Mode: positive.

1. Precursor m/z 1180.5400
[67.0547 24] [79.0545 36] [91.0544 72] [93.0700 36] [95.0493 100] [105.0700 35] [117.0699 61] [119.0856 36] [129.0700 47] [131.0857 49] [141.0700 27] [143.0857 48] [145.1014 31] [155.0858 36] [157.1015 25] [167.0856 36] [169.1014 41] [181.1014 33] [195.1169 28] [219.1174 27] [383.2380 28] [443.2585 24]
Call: Fragments with one fitting formula: 169.1014 C13H13+, 157.1015 C12H13+, 155.0858 C12H11+, 145.1014 C11H13+, 143.0857 C11H11+, 141.0700 C11H9+, 131.0857 C10H11+, 129.0700 C10H9+, 119.0856 C9H11+, 117.0699 C9H9+, 105.0700 C8H9+, 93.0700 C7H9+, 91.0544 C7H7+, 79.0545 C6H7+, 67.0547 C5H7+. Commonly read as 91.0544 (benzyl or tropylium), though other structures fit. Elutes at 235 s.

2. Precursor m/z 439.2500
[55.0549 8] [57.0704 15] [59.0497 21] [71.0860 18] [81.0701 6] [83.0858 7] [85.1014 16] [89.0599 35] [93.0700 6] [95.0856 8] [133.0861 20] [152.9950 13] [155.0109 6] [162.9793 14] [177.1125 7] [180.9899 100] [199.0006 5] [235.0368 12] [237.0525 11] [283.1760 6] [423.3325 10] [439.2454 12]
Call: Fragments with one fitting formula: 95.0856 C7H11+, 93.0700 C7H9+, 89.0599 C4H9O2+, 85.1014 C6H13+, 83.0858 C6H11+, 81.0701 C6H9+, 71.0860 C5H11+, 59.0497 C3H7O+, 57.0704 C4H9+, 55.0549 C4H7+. Commonly read as 89.0599 (polyethylene glycol unit), though other structures fit. Elutes at 240 s.

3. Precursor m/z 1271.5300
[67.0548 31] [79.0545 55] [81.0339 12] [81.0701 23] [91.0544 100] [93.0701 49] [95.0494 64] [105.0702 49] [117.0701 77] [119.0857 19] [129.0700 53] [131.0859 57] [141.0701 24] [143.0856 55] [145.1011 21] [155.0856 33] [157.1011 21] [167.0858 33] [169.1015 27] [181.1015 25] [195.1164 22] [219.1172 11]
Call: Fragments with one fitting formula: 169.1015 C13H13+, 157.1011 C12H13+, 155.0856 C12H11+, 145.1011 C11H13+, 143.0856 C11H11+, 141.0701 C11H9+, 131.0859 C10H11+, 129.0700 C10H9+, 119.0857 C9H11+, 117.0701 C9H9+, 105.0702 C8H9+, 93.0701 C7H9+, 91.0544 C7H7+, 81.0701 C6H9+, 81.0339 C5H5O+, 79.0545 C6H7+, 67.0548 C5H7+. Commonly read as 91.0544 (benzyl or tropylium), though other structures fit. Elutes at 238 s.

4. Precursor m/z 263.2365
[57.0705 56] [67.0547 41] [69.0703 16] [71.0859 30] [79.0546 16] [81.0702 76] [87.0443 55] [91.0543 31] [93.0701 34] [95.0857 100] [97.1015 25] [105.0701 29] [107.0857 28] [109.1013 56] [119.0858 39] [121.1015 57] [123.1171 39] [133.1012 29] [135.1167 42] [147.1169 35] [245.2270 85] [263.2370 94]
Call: Ion formula C18H31O+; adduct and structure open. Elutes at 238 s.
Peaks:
- 57.0705 C4H9+
- 67.0547 C5H7+ (loss of C13H24O)
- 69.0703 C5H9+ (loss of C13H22O)
- 71.0859 C5H11+ (loss of C13H20O)
- 79.0546 C6H7+ (loss of C12H24O)
- 81.0702 C6H9+ (loss of C12H22O)
- 91.0543 C7H7+ (loss of C11H24O)
- 93.0701 C7H9+ (loss of C11H22O)
- 95.0857 C7H11+ (loss of C11H20O)
- 97.1015 C7H13+ (loss of C11H18O)
- 105.0701 C8H9+ (loss of C10H22O)
- 107.0857 C8H11+ (loss of C10H20O)
- 109.1013 C8H13+ (loss of C10H18O)
- 119.0858 C9H11+ (loss of C9H20O)
- 121.1015 C9H13+ (loss of C9H18O)
- 123.1171 C9H15+ (loss of C9H16O)
- 133.1012 C10H13+ (loss of C8H18O)
- 135.1167 C10H15+ (loss of C8H16O)
- 147.1169 C11H15+ (loss of C7H16O)
- 245.2270 C18H29+ (loss of H2O)
- 263.2370 C18H31O+ (precursor)

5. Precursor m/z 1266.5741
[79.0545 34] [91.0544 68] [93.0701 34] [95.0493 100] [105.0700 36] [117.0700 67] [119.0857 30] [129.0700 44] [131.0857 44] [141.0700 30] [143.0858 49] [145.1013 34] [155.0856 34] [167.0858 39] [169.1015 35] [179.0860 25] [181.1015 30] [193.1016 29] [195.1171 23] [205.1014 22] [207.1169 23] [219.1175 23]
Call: Fragments with one fitting formula: 169.1015 C13H13+, 155.0856 C12H11+, 145.1013 C11H13+, 143.0858 C11H11+, 141.0700 C11H9+, 131.0857 C10H11+, 129.0700 C10H9+, 119.0857 C9H11+, 117.0700 C9H9+, 105.0700 C8H9+, 93.0701 C7H9+, 91.0544 C7H7+, 79.0545 C6H7+. Commonly read as 91.0544 (benzyl or tropylium), though other structures fit. Elutes at 237 s.

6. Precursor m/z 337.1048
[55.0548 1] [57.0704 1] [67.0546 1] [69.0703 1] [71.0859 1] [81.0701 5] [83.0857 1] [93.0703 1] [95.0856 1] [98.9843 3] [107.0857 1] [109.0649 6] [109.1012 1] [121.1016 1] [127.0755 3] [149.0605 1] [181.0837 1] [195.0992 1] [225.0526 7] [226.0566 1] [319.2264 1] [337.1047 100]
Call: Tentative composition C18H18NaO5+. Elutes at 241 s.
Peaks:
- 55.0548 C4H7+
- 57.0704 C4H9+
- 67.0546 C5H7+
- 69.0703 C5H9+
- 71.0859 C5H11+
- 81.0701 C6H9+
- 83.0857 C6H11+
- 93.0703 C7H9+
- 95.0856 C7H11+
- 107.0857 C8H11+
- 109.0649 C7H9O+
- 109.1012 C8H13+
- 121.1016 C9H13+
- 127.0755 C7H11O2+
- 149.0605 C9H9O2+ (loss of C9H9NaO3)
- 225.0526 C12H10NaO3+ (loss of C6H8O2)
- 337.1047 C18H18NaO5+ (precursor)

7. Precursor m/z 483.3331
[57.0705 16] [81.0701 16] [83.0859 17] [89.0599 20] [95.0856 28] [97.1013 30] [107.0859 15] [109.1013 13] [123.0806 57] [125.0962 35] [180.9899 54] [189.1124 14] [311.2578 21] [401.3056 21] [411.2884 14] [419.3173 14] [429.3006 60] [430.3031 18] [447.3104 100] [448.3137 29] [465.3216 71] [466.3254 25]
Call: Tentative composition C27H47O7+. A better scan would help confirm this. Elutes at 239 s.
Peaks:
- 57.0705 C4H9+
- 81.0701 C6H9+
- 83.0859 C6H11+
- 95.0856 C7H11+
- 97.1013 C7H13+
- 107.0859 C8H11+
- 109.1013 C8H13+
- 123.0806 C8H11O+
- 125.0962 C8H13O+
- 189.1124 C9H17O4+
- 311.2578 C19H35O3+ (loss of C8H12O4)
- 401.3056 C26H41O3+ (loss of CH6O4)
- 411.2884 C27H39O3+ (loss of H8O4)
- 419.3173 C26H43O4+ (loss of CH2O2 + H2O)
- 429.3006 C27H41O4+ (loss of 3 H2O)
- 447.3104 C27H43O5+ (loss of 2 H2O)
- 465.3216 C27H45O6+ (loss of H2O)

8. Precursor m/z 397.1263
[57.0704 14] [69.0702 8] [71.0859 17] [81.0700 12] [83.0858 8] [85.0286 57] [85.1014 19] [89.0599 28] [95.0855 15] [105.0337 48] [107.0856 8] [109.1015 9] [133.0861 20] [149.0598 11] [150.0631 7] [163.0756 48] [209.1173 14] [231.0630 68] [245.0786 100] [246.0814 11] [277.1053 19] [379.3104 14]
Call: Tentative composition C20H22NaO7+. Elutes at 239 s.
Peaks:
- 57.0704 C4H9+
- 69.0702 C5H9+
- 71.0859 C5H11+
- 81.0700 C6H9+
- 83.0858 C6H11+
- 85.0286 C4H5O2+
- 85.1014 C6H13+
- 89.0599 C4H9O2+
- 95.0855 C7H11+
- 105.0337 C7H5O+
- 107.0856 C8H11+
- 109.1015 C8H13+
- 133.0861 C6H13O3+
- 149.0598 C9H9O2+
- 163.0756 C10H11O2+
- 209.1173 C12H17O3+ (loss of C8H5NaO4)
- 231.0630 C11H12NaO4+ (loss of C9H10O3)
- 245.0786 C12H14NaO4+ (loss of C8H8O3)
- 277.1053 C13H18NaO5+ (loss of C7H4O2)

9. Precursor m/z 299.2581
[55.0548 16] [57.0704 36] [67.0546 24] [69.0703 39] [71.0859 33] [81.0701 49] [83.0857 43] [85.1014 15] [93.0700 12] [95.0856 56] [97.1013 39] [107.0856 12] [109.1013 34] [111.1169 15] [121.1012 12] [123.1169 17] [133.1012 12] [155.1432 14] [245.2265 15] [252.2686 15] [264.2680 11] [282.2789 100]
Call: Ion formula C18H35O3+; adduct and structure open. Elutes at 232 s.
Peaks:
- 55.0548 C4H7+
- 57.0704 C4H9+
- 67.0546 C5H7+
- 69.0703 C5H9+
- 71.0859 C5H11+
- 81.0701 C6H9+
- 83.0857 C6H11+
- 85.1014 C6H13+
- 93.0700 C7H9+
- 95.0856 C7H11+
- 97.1013 C7H13+
- 107.0856 C8H11+ (loss of C10H24O3)
- 109.1013 C8H13+ (loss of C10H22O3)
- 111.1169 C8H15+ (loss of C10H20O3)
- 121.1012 C9H13+ (loss of C9H22O3)
- 123.1169 C9H15+ (loss of C9H20O3)
- 133.1012 C10H13+ (loss of C8H22O3)
- 155.1432 C10H19O+ (loss of C8H16O2)
- 245.2265 C18H29+ (loss of 3 H2O)

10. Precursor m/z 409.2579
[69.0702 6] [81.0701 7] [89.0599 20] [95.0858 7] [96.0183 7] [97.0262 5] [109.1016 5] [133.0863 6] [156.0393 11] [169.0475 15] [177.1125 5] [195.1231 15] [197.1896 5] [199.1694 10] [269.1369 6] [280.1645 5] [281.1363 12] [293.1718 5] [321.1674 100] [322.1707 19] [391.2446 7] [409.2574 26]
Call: Fragments with one fitting formula: 95.0858 C7H11+, 89.0599 C4H9O2+, 81.0701 C6H9+, 69.0702 C5H9+. Commonly read as 89.0599 (polyethylene glycol unit), though other structures fit. Tentative formulas, best first: C21H38NaO6+ 0.15. Elutes at 238 s.

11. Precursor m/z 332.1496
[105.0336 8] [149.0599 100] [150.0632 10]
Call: Tentatively Diethylene glycol dibenzoate, O=C(OCCOCCOC(=O)c1ccccc1)c1ccccc1 (C18H18O5, [M+NH4]+). Elutes at 241 s.
Candidates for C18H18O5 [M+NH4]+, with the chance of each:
- Diethylene glycol dibenzoate, O=C(OCCOCCOC(=O)c1ccccc1)c1ccccc1: 0.70
- none of these: 0.30
Peaks:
- 105.0336 C7H5O+
- 149.0599 C9H9O2+ (loss of C9H13NO3)

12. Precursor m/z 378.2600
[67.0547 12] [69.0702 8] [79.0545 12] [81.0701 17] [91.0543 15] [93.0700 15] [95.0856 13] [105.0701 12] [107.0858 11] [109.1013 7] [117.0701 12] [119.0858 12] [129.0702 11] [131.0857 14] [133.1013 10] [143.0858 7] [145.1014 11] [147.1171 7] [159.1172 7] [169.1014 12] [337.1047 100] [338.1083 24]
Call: Ion formula C20H37NNaO4+; adduct and structure open. Another ion of the same compound would help confirm this. Elutes at 237 s.
Peaks:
- 67.0547 C5H7+
- 69.0702 C5H9+
- 79.0545 C6H7+
- 81.0701 C6H9+
- 91.0543 C7H7+
- 93.0700 C7H9+
- 95.0856 C7H11+
- 105.0701 C8H9+
- 107.0858 C8H11+
- 109.1013 C8H13+
- 117.0701 C9H9+
- 119.0858 C9H11+
- 129.0702 C10H9+
- 131.0857 C10H11+
- 133.1013 C10H13+
- 143.0858 C11H11+
- 145.1014 C11H13+
- 147.1171 C11H15+
- 159.1172 C12H15+
- 169.1014 C13H13+

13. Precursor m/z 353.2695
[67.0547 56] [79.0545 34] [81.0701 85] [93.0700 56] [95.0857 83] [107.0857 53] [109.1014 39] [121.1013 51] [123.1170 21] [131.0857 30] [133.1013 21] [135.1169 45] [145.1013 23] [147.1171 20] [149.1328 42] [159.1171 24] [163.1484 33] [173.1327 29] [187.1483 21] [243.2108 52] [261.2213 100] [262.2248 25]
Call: Tentatively the lipid MG 18:3 (C21H36O4, [M+H]+). Elutes at 235 s.
Peaks:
- 67.0547 C5H7+
- 79.0545 C6H7+
- 81.0701 C6H9+
- 93.0700 C7H9+
- 95.0857 C7H11+
- 107.0857 C8H11+
- 109.1014 C8H13+
- 121.1013 C9H13+
- 123.1170 C9H15+
- 131.0857 C10H11+
- 133.1013 C10H13+
- 135.1169 C10H15+
- 145.1013 C11H13+
- 147.1171 C11H15+
- 149.1328 C11H17+
- 159.1171 C12H15+ (loss of C9H22O4)
- 163.1484 C12H19+ (loss of C9H18O4)
- 173.1327 C13H17+ (loss of C8H20O4)
- 187.1483 C14H19+ (loss of C7H18O4)
- 243.2108 C18H27+ (loss of C3H10O4)
- 261.2213 C18H29O+ (loss of C3H8O3)

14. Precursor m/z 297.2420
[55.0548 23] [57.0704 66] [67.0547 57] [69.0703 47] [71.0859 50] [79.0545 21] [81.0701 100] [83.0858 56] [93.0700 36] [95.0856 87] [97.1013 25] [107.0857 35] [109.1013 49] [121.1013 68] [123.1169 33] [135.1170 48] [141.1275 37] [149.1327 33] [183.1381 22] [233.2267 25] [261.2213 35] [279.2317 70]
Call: Tentatively the lipid FA 18:1;O2 (C18H34O4, [M+H-H2O]+). Elutes at 240 s.
Peaks:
- 55.0548 C4H7+
- 57.0704 C4H9+
- 67.0547 C5H7+
- 69.0703 C5H9+
- 71.0859 C5H11+
- 79.0545 C6H7+
- 81.0701 C6H9+
- 83.0858 C6H11+
- 93.0700 C7H9+
- 95.0856 C7H11+
- 97.1013 C7H13+
- 107.0857 C8H11+ (loss of C10H22O3)
- 109.1013 C8H13+ (loss of C10H20O3)
- 121.1013 C9H13+ (loss of C9H20O3)
- 123.1169 C9H15+ (loss of C9H18O3)
- 135.1170 C10H15+ (loss of C8H18O3)
- 141.1275 C9H17O+ (loss of C9H16O2)
- 149.1327 C11H17+ (loss of C7H16O3)
- 183.1381 C11H19O2+ (loss of C7H14O)
- 233.2267 C17H29+ (loss of CH2O2 + H2O)
- 261.2213 C18H29O+ (loss of 2 H2O)
- 279.2317 C18H31O2+ (loss of H2O)

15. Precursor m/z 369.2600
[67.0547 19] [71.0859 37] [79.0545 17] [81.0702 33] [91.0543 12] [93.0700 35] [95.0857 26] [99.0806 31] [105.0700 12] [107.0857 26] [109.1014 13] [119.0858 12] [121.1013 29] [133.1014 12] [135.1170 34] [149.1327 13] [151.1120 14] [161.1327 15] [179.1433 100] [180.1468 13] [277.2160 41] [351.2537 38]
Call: Tentative composition C19H38NaO5+. Another ion of the same compound would help confirm this. Elutes at 239 s.
Peaks:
- 67.0547 C5H7+
- 71.0859 C5H11+
- 79.0545 C6H7+
- 81.0702 C6H9+
- 91.0543 C7H7+
- 93.0700 C7H9+
- 95.0857 C7H11+
- 99.0806 C6H11O+
- 105.0700 C8H9+
- 107.0857 C8H11+
- 109.1014 C8H13+
- 119.0858 C9H11+
- 121.1013 C9H13+
- 133.1014 C10H13+
- 135.1170 C10H15+
- 149.1327 C11H17+
- 151.1120 C10H15O+
- 161.1327 C12H17+
- 179.1433 C12H19O+ (loss of C7H19NaO4)

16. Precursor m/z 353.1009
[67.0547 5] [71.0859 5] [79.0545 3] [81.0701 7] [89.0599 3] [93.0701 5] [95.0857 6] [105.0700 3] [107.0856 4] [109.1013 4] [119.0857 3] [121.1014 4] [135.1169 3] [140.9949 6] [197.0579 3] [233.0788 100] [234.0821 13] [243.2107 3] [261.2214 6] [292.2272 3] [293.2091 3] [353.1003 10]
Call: Tentative composition C18H18NaO6+. Elutes at 239 s.
Peaks:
- 67.0547 C5H7+
- 71.0859 C5H11+
- 81.0701 C6H9+
- 93.0701 C7H9+
- 95.0857 C7H11+
- 233.0788 C11H14NaO4+ (loss of C7H4O2)
- 353.1003 C18H18NaO6+ (precursor)

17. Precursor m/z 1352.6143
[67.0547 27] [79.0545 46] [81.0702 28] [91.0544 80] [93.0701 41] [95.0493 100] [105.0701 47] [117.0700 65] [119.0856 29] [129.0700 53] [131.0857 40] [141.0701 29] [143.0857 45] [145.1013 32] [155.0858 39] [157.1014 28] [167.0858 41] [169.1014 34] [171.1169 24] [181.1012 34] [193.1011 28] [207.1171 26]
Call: Fragments with one fitting formula: 171.1169 C13H15+, 169.1014 C13H13+, 157.1014 C12H13+, 155.0858 C12H11+, 145.1013 C11H13+, 143.0857 C11H11+, 141.0701 C11H9+, 131.0857 C10H11+, 129.0700 C10H9+, 119.0856 C9H11+, 117.0700 C9H9+, 105.0701 C8H9+, 93.0701 C7H9+, 91.0544 C7H7+, 81.0702 C6H9+, 79.0545 C6H7+, 67.0547 C5H7+. Commonly read as 91.0544 (benzyl or tropylium), though other structures fit. Elutes at 241 s.

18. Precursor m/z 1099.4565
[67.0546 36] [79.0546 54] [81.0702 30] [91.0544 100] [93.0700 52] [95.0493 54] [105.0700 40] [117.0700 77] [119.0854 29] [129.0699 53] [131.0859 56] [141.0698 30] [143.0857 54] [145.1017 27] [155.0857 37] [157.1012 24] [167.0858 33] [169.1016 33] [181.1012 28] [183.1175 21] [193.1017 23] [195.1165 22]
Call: Fragments with one fitting formula: 169.1016 C13H13+, 157.1012 C12H13+, 155.0857 C12H11+, 145.1017 C11H13+, 143.0857 C11H11+, 141.0698 C11H9+, 131.0859 C10H11+, 129.0699 C10H9+, 119.0854 C9H11+, 117.0700 C9H9+, 105.0700 C8H9+, 93.0700 C7H9+, 91.0544 C7H7+, 81.0702 C6H9+, 79.0546 C6H7+, 67.0546 C5H7+. Commonly read as 91.0544 (benzyl or tropylium), though other structures fit. Elutes at 231 s.

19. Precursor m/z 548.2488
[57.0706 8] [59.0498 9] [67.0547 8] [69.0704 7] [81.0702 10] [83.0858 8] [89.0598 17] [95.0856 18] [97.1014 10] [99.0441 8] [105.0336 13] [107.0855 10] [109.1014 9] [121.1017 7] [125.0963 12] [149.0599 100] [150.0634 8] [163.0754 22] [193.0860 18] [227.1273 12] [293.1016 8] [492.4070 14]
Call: Tentative composition C28H38NO10+. Elutes at 236 s.
Candidates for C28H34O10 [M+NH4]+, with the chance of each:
- bis[2-(2-benzoyloxyethoxy)ethyl] hexanedioate, O=C(CCCCC(=O)OCCOCCOC(=O)c1ccccc1)OCCOCCOC(=O)c1ccccc1: 0.30
- none of these: 0.70
Peaks:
- 57.0706 C4H9+
- 59.0498 C3H7O+
- 67.0547 C5H7+
- 69.0704 C5H9+
- 81.0702 C6H9+
- 83.0858 C6H11+
- 89.0598 C4H9O2+
- 95.0856 C7H11+
- 97.1014 C7H13+
- 99.0441 C5H7O2+
- 105.0336 C7H5O+
- 107.0855 C8H11+
- 109.1014 C8H13+
- 121.1017 C9H13+
- 125.0963 C8H13O+
- 149.0599 C9H9O2+
- 163.0754 C10H11O2+
- 193.0860 C11H13O3+
- 227.1273 C12H19O4+
- 293.1016 C15H17O6+

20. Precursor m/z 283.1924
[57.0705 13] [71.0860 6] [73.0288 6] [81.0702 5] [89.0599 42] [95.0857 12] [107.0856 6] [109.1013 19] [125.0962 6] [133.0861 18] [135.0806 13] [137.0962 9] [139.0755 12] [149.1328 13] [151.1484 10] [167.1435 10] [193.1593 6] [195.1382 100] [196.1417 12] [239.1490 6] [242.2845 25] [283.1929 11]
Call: Ion C16H27O4+, likely [M+H]+ of C16H26O4; structure open. Elutes at 241 s.
Peaks:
- 57.0705 C4H9+
- 71.0860 C5H11+
- 73.0288 C3H5O2+
- 81.0702 C6H9+
- 95.0857 C7H11+ (loss of C9H16O4)
- 107.0856 C8H11+ (loss of C8H16O4)
- 109.1013 C8H13+ (loss of C8H14O4)
- 125.0962 C8H13O+ (loss of C8H14O3)
- 135.0806 C9H11O+ (loss of C7H16O3)
- 137.0962 C9H13O+ (loss of C7H14O3)
- 139.0755 C8H11O2+ (loss of C8H16O2)
- 149.1328 C11H17+ (loss of C5H10O4)
- 151.1484 C11H19+ (loss of C5H8O4)
- 167.1435 C11H19O+ (loss of C5H8O3)
- 193.1593 C13H21O+ (loss of C3H6O3)
- 195.1382 C12H19O2+ (loss of C4H8O2)
- 283.1929 C16H27O4+ (precursor)

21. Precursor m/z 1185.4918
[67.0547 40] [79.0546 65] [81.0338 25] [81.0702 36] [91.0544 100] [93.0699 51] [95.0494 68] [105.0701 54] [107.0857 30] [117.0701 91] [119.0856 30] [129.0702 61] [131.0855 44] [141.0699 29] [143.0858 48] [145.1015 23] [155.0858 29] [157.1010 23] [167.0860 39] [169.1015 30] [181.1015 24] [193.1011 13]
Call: Fragments with one fitting formula: 169.1015 C13H13+, 157.1010 C12H13+, 155.0858 C12H11+, 145.1015 C11H13+, 143.0858 C11H11+, 141.0699 C11H9+, 131.0855 C10H11+, 129.0702 C10H9+, 119.0856 C9H11+, 117.0701 C9H9+, 107.0857 C8H11+, 105.0701 C8H9+, 93.0699 C7H9+, 91.0544 C7H7+, 81.0702 C6H9+, 79.0546 C6H7+, 67.0547 C5H7+. Commonly read as 91.0544 (benzyl or tropylium), though other structures fit. Elutes at 235 s.

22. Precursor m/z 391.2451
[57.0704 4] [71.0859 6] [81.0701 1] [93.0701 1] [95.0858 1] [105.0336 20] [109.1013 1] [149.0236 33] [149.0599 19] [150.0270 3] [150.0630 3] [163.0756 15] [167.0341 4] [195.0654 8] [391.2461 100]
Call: Ion C21H36NaO5+, likely [M+Na]+ of C21H36O5; structure open. A better scan would help confirm this. Elutes at 240 s.
Peaks:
- 57.0704 C4H9+
- 71.0859 C5H11+
- 105.0336 C7H5O+
- 149.0236 C8H5O3+
- 149.0599 C9H9O2+
- 163.0756 C10H11O2+
- 167.0341 C8H7O4+
- 195.0654 C10H11O4+ (loss of C11H25NaO)
- 391.2461 C21H36NaO5+ (precursor)

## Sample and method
Source: Homo sapiens
MS platform: Q Exactive
Time: day 7
Material: feces
Method: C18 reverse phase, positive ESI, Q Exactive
Extract: ethanol-water (9:1)
Repository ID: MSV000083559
